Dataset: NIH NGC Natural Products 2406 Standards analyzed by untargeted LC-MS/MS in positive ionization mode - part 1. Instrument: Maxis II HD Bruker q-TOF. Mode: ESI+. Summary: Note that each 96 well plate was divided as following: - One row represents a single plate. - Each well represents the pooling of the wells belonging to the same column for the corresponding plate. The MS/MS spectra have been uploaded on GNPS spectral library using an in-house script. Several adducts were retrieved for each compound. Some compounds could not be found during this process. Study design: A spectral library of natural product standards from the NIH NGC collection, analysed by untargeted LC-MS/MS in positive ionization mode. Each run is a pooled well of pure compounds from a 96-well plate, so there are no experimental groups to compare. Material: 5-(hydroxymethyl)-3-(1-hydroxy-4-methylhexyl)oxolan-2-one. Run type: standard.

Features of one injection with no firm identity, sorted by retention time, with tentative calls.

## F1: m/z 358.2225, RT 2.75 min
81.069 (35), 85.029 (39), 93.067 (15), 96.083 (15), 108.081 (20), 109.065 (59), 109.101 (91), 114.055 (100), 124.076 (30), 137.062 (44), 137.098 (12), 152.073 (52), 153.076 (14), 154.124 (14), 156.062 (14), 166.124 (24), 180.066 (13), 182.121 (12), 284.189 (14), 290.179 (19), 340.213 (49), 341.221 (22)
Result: Likely formula C18H31NO6 ([M+H]+, ion C18H32NO6+). Likely class: Hydroxy acids and derivatives. (p = 0.90).
Possible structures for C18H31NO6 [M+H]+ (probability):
CCC=C(C)C(O)C(C)C(=O)NCC(=O)C(C)C(O)C(C)C(=O)OC, p=35%
not listed, p=65%
Peaks:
81.069: C6H9+
85.029: C4H5O2+
108.081: C7H10N+
109.065: C7H9O+
109.101: C8H13+
114.055: C5H8NO2+
124.076: C7H10NO+
154.124: C9H16NO+
166.124: C10H16NO+
180.066: C9H10NO3+
284.189: C15H26NO4+ loss of C3H6O2
340.213: C18H30NO5+ loss of H2O

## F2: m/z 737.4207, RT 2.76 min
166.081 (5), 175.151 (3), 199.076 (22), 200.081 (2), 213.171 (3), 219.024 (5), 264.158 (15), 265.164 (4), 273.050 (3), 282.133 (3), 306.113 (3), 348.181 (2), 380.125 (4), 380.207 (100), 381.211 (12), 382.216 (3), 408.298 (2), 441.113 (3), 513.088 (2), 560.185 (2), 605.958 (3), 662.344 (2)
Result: Likely formula C18H31NO6 ([2M+Na]+, ion C36H62N2NaO12+). Another ion of the same compound would help confirm this. (p = 0.86).
Peaks:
199.076: C13H11O2+

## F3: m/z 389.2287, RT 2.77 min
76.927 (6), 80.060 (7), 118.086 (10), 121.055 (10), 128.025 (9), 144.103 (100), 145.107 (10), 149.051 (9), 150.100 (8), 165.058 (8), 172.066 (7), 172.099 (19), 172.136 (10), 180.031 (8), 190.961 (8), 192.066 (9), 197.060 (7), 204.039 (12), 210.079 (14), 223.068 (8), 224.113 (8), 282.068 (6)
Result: Likely formula C18H32N2O7 ([M+H]+, ion C18H33N2O7+). (p = 0.75).
Possible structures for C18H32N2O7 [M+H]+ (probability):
CC(O)C(=O)NC(C(=O)OC(C(=O)NC(C(=O)O)C(C)C)C(C)C)C(C)C, p=43%
CC(OC(=O)C(NC(=O)C(O)C(C)C)C(C)C)C(=O)NC(C(=O)O)C(C)C (in silico), p=5%
not listed, p=52%
Peaks:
118.086: C5H12NO2+
144.103: C7H14NO2+
172.099: C8H14NO3+
192.066: C10H10NO3+
197.060: C13H9O2+
224.113: C8H18NO6+

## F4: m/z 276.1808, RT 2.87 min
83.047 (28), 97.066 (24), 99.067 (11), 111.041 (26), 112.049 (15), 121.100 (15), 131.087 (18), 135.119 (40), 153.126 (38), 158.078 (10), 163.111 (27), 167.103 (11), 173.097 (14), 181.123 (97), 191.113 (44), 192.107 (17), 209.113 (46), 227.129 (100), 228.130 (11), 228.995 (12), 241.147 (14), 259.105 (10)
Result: Ion formula probably C13H26NO5+. (p = 0.89).
Peaks:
97.066: C6H9O+
121.100: C9H13+
131.087: C10H11+
153.126: C10H17O+
163.111: C11H15O+
173.097: C12H13O+
181.123: C11H17O2+ loss of C2H9NO3
227.129: C12H19O4+ loss of CH7NO

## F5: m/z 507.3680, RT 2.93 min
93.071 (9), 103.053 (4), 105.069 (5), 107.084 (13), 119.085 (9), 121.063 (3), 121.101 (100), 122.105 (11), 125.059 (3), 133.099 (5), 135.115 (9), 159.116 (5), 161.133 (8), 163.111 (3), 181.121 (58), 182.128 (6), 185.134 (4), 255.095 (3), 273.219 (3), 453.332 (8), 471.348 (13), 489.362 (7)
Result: Ion formula probably C30H51O6+. (p = 0.85).
Peaks:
93.071: C7H9+
103.053: C8H7+
105.069: C8H9+
107.084: C8H11+
119.085: C9H11+
121.101: C9H13+
133.099: C10H13+
135.115: C10H15+
159.116: C12H15+
161.133: C12H17+
181.121: C11H17O2+
453.332: C30H45O3+ loss of 3 H2O
471.348: C30H47O4+ loss of 2 H2O
489.362: C30H49O5+ loss of H2O

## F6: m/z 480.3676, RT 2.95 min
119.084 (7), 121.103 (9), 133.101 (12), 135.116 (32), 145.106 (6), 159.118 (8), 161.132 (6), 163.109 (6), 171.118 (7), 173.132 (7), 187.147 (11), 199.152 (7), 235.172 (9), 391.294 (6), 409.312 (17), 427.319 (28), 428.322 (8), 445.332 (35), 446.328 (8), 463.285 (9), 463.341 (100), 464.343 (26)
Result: Ion formula probably C28H50NO5+. (p = 0.61).
Peaks:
119.084: C9H11+
121.103: C9H13+
133.101: C10H13+
135.116: C10H15+
159.118: C12H15+
161.132: C12H17+
171.118: C13H15+
173.132: C13H17+
187.147: C14H19+
409.312: C28H41O2+ loss of H9NO3
427.319: C28H43O3+ loss of 2 H2O + NH3
445.332: C28H45O4+ loss of H2O + NH3
446.328: C27H44NO4+ loss of CH6O
463.341: C28H47O5+ loss of NH3

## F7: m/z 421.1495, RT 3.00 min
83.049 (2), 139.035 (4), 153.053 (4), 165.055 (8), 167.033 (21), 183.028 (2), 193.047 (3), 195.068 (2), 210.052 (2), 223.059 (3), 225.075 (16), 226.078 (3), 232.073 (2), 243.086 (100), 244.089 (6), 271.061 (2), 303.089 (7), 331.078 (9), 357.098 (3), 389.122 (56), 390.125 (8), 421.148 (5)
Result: Likely COC(=O)c1cc(OC)cc(OC)c1C(=O)c1coc(CC(C)OC)c(OC)c1=O (C21H24O9, [M+H]+). Likely class: Organooxygen compounds. (p = 0.87).
Possible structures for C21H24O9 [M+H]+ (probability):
COC(=O)c1cc(OC)cc(OC)c1C(=O)c1coc(CC(C)OC)c(OC)c1=O, p=87%
not listed, p=13%
Peaks:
165.055: C9H9O3+
167.033: C8H7O4+
225.075: C11H13O5+
243.086: C11H15O6+
303.089: C16H15O6+
331.078: C17H15O7+ loss of C4H10O2
389.122: C20H21O8+ loss of CH4O
421.148: C21H25O9+ (precursor)

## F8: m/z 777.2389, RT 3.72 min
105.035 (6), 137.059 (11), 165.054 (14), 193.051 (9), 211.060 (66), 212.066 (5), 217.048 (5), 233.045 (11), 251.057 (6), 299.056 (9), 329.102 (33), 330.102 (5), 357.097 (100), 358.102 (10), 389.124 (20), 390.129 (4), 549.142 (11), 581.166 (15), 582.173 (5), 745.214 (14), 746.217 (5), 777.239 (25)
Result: Likely 3-O-methylfunicone, CC=Cc1occ(C(=O)c2c(OC)cc(OC)cc2C(=O)OC)c(=O)c1OC (C20H20O8, [2M+H]+). Another ion of the same compound would help confirm this. (p = 0.70).
Peaks:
105.035: C7H5O+ benzoyl
137.059: C8H9O2+
165.054: C9H9O3+
193.051: C10H9O4+
211.060: C10H11O5+
217.048: C12H9O4+
233.045: C12H9O5+
251.057: C12H11O6+
299.056: C16H11O6+
329.102: C18H17O6+
357.097: C19H17O7+
389.124: C20H21O8+
745.214: C39H37O15+ loss of CH4O
777.239: C40H41O16+ (precursor)

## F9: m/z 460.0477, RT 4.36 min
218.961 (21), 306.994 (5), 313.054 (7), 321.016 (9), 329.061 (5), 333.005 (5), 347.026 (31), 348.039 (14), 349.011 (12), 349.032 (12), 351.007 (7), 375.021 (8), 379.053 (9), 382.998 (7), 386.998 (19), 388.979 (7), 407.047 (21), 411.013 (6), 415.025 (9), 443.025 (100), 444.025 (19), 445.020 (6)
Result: Ion formula probably C20H21Cl3NO5+. (p = 0.61).
Peaks:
218.961: C8H5Cl2O3+
306.994: C15H9Cl2O3+
313.054: C19H15Cl2+
347.026: C18H13Cl2O3+
348.039: C14H16Cl2NO5+
349.032: C19H16Cl3+
351.007: C18H14Cl3O+
379.053: C19H17Cl2O4+ loss of CH4ClNO
382.998: C18H14Cl3O3+ loss of C2H7NO2
386.998: C17H14Cl3O4+ loss of C3H7NO
415.025: C19H18Cl3O4+ loss of CH3NO
443.025: C20H18Cl3O5+ loss of NH3

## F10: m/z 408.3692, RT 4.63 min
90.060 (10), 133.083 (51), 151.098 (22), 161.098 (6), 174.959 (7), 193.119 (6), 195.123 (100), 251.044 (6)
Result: Ion formula probably C22H50NO5+. This spectrum alone may not be enough to confirm it. (p = 0.58).
Possible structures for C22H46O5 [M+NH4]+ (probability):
2-[2-[2-(2-tetradecoxyethoxy)ethoxy]ethoxy]ethanol, CCCCCCCCCCCCCCOCCOCCOCCOCCO, p=24%
not listed, p=76%
Peaks:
151.098: C6H15O4+
195.123: C8H19O5+
